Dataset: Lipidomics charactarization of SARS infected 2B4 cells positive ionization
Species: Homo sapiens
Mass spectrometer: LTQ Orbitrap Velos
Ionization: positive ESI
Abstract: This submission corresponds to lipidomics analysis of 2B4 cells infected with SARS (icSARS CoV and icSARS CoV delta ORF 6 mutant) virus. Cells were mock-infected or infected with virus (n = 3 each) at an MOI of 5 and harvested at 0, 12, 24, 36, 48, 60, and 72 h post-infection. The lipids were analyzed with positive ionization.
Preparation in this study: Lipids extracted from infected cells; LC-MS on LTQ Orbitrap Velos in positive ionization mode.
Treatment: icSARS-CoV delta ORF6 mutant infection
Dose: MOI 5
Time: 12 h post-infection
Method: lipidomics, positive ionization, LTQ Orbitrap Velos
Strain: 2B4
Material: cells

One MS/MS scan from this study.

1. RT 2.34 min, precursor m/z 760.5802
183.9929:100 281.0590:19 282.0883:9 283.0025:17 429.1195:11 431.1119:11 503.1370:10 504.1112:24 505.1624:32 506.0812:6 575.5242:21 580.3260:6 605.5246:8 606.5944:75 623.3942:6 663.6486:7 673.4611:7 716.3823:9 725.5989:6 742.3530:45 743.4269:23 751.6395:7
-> Best ion formula, uncertain: C42H83NO8P+. A better scan would help confirm this.
